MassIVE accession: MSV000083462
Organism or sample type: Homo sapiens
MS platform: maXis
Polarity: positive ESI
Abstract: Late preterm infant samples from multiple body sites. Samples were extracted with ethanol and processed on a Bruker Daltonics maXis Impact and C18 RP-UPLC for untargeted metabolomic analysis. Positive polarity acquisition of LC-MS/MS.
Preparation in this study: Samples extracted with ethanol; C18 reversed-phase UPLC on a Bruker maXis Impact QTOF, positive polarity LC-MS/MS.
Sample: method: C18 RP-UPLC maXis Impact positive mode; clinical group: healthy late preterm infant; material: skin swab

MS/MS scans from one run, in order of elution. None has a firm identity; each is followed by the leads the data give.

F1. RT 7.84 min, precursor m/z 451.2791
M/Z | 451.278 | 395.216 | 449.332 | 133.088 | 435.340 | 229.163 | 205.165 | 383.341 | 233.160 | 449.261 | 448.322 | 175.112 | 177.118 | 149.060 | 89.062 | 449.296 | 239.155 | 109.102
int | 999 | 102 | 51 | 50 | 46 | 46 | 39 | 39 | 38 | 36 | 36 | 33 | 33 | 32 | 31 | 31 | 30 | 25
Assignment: Ion formula probably C27H40NaO4+. Another ion of the same compound would help confirm this.

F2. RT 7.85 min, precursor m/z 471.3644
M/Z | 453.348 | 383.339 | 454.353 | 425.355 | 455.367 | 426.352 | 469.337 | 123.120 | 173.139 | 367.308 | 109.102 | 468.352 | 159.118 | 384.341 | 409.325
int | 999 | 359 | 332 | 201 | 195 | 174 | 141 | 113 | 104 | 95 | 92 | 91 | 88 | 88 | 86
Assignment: Ion formula probably C29H47N2O3+. A better scan would help confirm this.

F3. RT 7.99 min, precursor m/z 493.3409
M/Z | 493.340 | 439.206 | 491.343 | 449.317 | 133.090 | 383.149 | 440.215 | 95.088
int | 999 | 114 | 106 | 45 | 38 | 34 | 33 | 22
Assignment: Ion formula probably C29H46N2NaO3+. Another ion of the same compound would help confirm this.

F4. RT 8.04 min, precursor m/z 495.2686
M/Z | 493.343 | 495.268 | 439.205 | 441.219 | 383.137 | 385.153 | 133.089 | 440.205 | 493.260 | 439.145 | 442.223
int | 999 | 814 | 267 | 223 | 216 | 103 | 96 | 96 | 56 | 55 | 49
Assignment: Ion formula probably C30H40O4P+. A better scan would help confirm this.

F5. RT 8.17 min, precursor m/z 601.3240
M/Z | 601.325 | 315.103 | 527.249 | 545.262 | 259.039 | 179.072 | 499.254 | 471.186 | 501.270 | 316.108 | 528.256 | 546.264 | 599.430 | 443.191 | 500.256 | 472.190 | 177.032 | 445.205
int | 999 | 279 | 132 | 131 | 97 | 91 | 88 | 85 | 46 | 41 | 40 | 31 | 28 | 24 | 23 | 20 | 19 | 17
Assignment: Candidate ion formulas, none certain: C30H49O12+, score 0.20. Precursor loses C4H8 to 545.262.

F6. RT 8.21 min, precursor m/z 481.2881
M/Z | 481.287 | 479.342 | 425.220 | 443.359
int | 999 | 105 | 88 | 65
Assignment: Ion formula probably C32H37N2O2+. A better scan would help confirm this.

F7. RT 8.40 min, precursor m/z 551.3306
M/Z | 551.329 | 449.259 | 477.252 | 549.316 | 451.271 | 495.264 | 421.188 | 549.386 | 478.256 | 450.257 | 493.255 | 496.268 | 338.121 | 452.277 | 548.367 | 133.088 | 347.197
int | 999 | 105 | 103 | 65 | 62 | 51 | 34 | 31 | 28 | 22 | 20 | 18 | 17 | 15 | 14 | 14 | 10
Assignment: Ion formula probably C33H44FN2O4+. A better scan would help confirm this.
Ranked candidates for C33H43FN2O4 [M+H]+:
- Cc1nc2c(cc(C3CCC(C)(C)CC3)n2C)c(-c2cc(F)c3c(c2C)CCCO3)c1C(OC(C)(C)C)C(=O)O 27%
- none of these 73%
Peak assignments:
- 338.121 = C20H17FNO3+
- 450.257 = C32H33FN+
- 451.271 = C31H35N2O+
- 477.252 = C29H34FN2O3+
- 493.255 = C29H34FN2O4+
- 495.264 = C29H36FN2O4+
- 551.329 = precursor

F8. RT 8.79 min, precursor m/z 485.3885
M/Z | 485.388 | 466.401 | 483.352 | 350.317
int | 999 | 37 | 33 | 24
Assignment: Ion formula probably C30H52NaO3+. What was isolated is the M+2 isotope of that ion.

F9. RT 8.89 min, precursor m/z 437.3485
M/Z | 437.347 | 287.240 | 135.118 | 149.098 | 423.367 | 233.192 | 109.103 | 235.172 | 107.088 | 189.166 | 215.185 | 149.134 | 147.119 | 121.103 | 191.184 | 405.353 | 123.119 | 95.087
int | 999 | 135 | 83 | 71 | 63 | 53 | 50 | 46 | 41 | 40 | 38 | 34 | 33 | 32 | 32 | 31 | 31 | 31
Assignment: Candidate ion formulas, none certain: C24H45N4O3+, score 0.23. Low-mass fragments fit 149.134 C11H17+, 135.118 C10H15+, 121.103 C9H13+, 109.103 C8H13+, 107.088 C8H11+, 95.087 C7H11+.

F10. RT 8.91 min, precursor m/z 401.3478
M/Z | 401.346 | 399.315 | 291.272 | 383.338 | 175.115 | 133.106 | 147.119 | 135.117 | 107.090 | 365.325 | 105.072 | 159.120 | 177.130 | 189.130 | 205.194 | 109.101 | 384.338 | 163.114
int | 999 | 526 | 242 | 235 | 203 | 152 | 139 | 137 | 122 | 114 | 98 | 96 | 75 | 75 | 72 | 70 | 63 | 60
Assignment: Precursor loses H2O to 383.338, 2 H2O to 365.325.

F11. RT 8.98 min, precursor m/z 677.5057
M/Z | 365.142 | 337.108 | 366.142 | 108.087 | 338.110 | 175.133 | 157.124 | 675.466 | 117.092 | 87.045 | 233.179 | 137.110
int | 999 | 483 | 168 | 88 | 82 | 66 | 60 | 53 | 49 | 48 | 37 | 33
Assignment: Ion formula probably C37H70N2NaO7+. A better scan would help confirm this.

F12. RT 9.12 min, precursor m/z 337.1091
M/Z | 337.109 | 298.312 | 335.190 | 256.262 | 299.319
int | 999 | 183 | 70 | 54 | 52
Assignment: Ion formula probably C18H18NaO5+. A better scan would help confirm this.

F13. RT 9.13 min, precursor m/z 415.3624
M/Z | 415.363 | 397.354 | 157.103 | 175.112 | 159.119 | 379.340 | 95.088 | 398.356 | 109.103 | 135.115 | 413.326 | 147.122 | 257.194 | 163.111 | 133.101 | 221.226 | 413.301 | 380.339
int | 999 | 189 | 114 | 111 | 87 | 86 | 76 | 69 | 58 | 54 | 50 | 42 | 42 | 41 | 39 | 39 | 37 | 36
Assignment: C28H47O2+; most likely C28H46O2 as [M+H]+. No structure assigned. Class: Steroids and steroid derivatives. A better scan would help confirm this.
Ranked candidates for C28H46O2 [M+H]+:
- 7-Ketocampesterol, CC(C)C(C)CCC(C)C1CCC2C3C(=O)C=C4CC(O)CCC4(C)C3CCC12C 23%
- CC(C)C(C)CCC(C)C1CCC2C3C(C=O)=C4CC(O)CCC4(C)C3CCC12C 15%
- CCC(CCCC1CCC2C3C(=O)C=C4CC(O)CCC4(C)C3CCC12C)C(C)C 11%
- CC(CCCC(C)(C)C)C1CCC2C3C(=O)C=C4CC(O)CCC4(C)C3CCC12C 9%
- CC(C)C(C)CCC(C)C1CCC2C3C(=O)C(=O)C4CCCCC4(C)C3CCC12C 4%
- none of these 38%
Peak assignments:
- 109.103 = C8H13+
- 133.101 = C10H13+
- 135.115 = C10H15+
- 157.103 = C12H13+
- 159.119 = C12H15+
- 163.111 = C11H15O+
- 175.112 = C12H15O+
- 221.226 = C16H29+
- 379.340 = C28H43+
- 415.363 = precursor

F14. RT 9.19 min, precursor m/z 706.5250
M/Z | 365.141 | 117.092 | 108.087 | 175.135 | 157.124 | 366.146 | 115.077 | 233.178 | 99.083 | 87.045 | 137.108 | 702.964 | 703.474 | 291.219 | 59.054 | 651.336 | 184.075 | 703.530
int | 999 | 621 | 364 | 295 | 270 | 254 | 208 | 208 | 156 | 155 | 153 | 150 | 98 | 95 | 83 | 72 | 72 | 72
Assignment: Ion formula probably C41H73NO6P+. Another ion of the same compound would help confirm this.

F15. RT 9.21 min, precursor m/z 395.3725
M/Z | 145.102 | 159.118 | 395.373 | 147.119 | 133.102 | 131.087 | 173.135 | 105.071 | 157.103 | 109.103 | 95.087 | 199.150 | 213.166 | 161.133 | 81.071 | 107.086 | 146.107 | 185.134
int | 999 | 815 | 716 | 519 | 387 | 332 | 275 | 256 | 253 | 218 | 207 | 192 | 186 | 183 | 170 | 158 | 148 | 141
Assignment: Ion formula probably C29H47+. A better scan would help confirm this.
Ranked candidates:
- Ikshusterol, CCC(CCC(C)C1CCC2C3C(O)C=C4CC(O)CCC4(C)C3CCC12C)C(C)C as [M+H-2H2O]+ 13%
- Stigmast-4-ene-3,6-diol, CCC(CCC(C)C1CCC2C3CC(O)C4=CC(O)CCC4(C)C3CCC12C)C(C)C as [M+H-2H2O]+ 3%
- CCC(CCC(C)C1CCC2C3C=CC4=CC=CCC4(C)C3CCC12C)C(C)C as [M+H]+ 3%
- none of these 81%
Peak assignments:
- 81.071 = C6H9+
- 95.087 = C7H11+
- 105.071 = C8H9+
- 107.086 = C8H11+
- 131.087 = C10H11+
- 133.102 = C10H13+
- 145.102 = C11H13+
- 147.119 = C11H15+
- 157.103 = C12H13+
- 159.118 = C12H15+
- 161.133 = C12H17+
- 173.135 = C13H17+
- 185.134 = C14H17+
- 199.150 = C15H19+
- 213.166 = C16H21+

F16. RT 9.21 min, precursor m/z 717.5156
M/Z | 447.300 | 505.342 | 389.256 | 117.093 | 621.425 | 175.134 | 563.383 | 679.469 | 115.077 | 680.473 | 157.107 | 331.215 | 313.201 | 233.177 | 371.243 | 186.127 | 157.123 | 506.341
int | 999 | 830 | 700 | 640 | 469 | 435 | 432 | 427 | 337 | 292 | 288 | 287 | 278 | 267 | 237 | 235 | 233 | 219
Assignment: Low-mass fragments fit 117.093 C6H13O2+, 115.077 C6H11O2+.

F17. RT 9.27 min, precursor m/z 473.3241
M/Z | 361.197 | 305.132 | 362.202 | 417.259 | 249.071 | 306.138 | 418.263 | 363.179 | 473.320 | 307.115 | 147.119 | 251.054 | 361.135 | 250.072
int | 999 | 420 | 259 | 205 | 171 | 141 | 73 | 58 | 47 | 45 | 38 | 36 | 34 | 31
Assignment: Ion formula probably C29H46O3P+. A better scan would help confirm this.
Ranked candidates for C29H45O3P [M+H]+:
- CC(C)(C)c1ccc(OP(C)(=O)Oc2ccc(C(C)(C)C)cc2C(C)(C)C)c(C(C)(C)C)c1 16%
- bis(2,4-ditert-butylphenyl) methyl phosphite, COP(Oc1ccc(C(C)(C)C)cc1C(C)(C)C)Oc1ccc(C(C)(C)C)cc1C(C)(C)C 9%
- Cc1cc(C(C)(C)C)c(OP(O)Oc2ccc(C(C)(C)C)cc2C(C)(C)C)c(C(C)(C)C)c1 7%
- none of these 68%
Peak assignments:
- 305.132 = C17H22O3P+
- 361.197 = C21H30O3P+
- 417.259 = C25H38O3P+
- 473.320 = precursor

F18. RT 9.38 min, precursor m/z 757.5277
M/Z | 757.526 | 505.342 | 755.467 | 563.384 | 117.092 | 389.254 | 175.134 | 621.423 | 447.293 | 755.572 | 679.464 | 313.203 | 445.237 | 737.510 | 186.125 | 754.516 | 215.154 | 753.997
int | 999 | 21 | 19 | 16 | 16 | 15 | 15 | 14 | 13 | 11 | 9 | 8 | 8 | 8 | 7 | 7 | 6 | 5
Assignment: Ion formula probably C42H75N2NaO6P+. Another ion of the same compound would help confirm this.
Peak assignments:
- 117.092 = C6H13O2+
- 186.125 = C11H17NNa+
- 757.526 = precursor

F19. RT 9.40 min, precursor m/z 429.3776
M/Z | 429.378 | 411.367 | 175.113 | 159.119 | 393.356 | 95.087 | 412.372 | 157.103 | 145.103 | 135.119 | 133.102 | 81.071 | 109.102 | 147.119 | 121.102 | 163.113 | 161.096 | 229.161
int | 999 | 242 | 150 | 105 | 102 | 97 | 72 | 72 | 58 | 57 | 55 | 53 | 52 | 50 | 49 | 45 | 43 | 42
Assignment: Tentatively CCC(CCC(C)C1CCC2C3C(=O)C=C4CC(O)CCC4(C)C3CCC12C)C(C)C or a related isomer (C29H48O2, [M+H]+). Class: Steroids and steroid derivatives.
Ranked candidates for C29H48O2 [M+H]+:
- CCC(CCC(C)C1CCC2C3C(=O)C=C4CC(O)CCC4(C)C3CCC12C)C(C)C 35%
- CCC(CCC(C)C1CCC2C3C(C=O)=C4CC(O)CCC4(C)C3CCC12C)C(C)C 7%
- Stigmastane-3,6-dione, CCC(CCC(C)C1CCC2C3CC(=O)C4CC(=O)CCC4(C)C3CCC12C)C(C)C 5%
- none of these 53%
Peak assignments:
- 81.071 = C6H9+
- 95.087 = C7H11+
- 109.102 = C8H13+
- 121.102 = C9H13+
- 133.102 = C10H13+
- 135.119 = C10H15+
- 145.103 = C11H13+
- 147.119 = C11H15+
- 157.103 = C12H13+
- 159.119 = C12H15+
- 161.096 = C11H13O+
- 163.113 = C11H15O+
- 175.113 = C12H15O+
- 229.161 = C16H21O+
- 393.356 = C29H45+
- 411.367 = C29H47O+
- 429.378 = precursor

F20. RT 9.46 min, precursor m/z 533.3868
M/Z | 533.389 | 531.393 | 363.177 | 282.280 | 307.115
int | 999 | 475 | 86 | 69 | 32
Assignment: Ion formula probably C30H54NaO6+. Another ion of the same compound would help confirm this.

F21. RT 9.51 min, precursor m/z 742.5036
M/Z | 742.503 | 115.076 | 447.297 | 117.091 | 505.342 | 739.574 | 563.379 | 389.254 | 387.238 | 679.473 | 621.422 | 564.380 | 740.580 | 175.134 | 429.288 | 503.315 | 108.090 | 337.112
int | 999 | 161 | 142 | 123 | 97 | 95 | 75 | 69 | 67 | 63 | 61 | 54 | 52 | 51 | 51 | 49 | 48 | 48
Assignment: Candidate ion formulas, none certain: C40H73NO9P+, score 0.38.

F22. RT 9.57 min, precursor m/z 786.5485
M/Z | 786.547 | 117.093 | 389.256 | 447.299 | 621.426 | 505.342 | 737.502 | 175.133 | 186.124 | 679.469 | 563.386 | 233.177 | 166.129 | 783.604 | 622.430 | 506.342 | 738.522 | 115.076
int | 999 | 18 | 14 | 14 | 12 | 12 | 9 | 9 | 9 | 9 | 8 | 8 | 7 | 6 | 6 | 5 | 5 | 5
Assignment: Ion formula probably C44H78NNaO7P+. Another ion of the same compound would help confirm this.
Peak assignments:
- 115.076 = C6H11O2+
- 175.133 = C9H19O3+
- 186.124 = C11H17NNa+
- 786.547 = precursor

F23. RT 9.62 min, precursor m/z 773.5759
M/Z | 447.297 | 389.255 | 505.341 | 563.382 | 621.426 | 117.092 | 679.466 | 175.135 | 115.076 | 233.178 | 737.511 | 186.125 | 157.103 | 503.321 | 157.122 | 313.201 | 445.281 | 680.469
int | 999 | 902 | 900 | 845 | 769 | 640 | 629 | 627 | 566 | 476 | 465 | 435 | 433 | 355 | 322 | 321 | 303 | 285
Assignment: Unassigned.

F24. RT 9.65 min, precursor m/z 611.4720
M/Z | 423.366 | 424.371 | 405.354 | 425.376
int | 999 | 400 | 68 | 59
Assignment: C39H63O5+; most likely C39H62O5 as [M+H]+. No structure assigned. A better scan would help confirm this.
Peak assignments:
- 423.366 = C30H47O+

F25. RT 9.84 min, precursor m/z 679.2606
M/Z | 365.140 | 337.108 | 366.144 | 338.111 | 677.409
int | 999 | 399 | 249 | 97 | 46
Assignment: Candidate ion formulas, none certain: C33H43O15+, score 0.40.
